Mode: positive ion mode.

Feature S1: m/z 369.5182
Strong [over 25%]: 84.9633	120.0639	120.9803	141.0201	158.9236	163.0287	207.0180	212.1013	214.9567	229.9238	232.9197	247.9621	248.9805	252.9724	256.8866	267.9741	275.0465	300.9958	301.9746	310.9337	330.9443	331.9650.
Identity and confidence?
Likely inorganic or metal-containing ion. RT 3.2 min.

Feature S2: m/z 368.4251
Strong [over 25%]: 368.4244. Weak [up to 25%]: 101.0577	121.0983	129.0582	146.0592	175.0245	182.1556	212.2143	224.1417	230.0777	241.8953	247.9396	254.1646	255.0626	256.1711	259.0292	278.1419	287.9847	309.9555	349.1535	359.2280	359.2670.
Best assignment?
Ion formula probably C25H54N+. RT 2.4 min.

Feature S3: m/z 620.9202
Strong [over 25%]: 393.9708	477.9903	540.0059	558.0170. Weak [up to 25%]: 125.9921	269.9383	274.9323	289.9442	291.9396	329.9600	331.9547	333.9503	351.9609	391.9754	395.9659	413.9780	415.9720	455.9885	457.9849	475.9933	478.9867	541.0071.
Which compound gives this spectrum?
Likely inorganic or metal-containing ion. RT 1.1 min.

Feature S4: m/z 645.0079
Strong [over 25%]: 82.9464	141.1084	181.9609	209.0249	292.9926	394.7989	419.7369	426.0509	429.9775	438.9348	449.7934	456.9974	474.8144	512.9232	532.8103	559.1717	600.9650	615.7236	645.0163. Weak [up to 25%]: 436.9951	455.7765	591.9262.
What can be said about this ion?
Likely inorganic or metal-containing ion. RT 1.2 min.

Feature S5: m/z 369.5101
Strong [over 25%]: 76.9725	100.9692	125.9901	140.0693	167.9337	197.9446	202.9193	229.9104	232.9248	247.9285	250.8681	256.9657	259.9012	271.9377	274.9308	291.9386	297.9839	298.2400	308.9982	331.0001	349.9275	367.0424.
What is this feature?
Likely inorganic or metal-containing ion. RT 2.9 min.

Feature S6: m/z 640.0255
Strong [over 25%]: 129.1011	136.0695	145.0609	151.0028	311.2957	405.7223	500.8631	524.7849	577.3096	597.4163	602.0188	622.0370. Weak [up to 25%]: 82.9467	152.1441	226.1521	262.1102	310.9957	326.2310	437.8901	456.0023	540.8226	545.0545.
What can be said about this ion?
Low-mass fragments fit 152.1441 C10H18N+, 145.0609 C5H9N2O3+. RT 3.1 min.

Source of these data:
Acquired on: maXis
Method: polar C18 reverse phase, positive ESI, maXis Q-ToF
Run type: blank
Project: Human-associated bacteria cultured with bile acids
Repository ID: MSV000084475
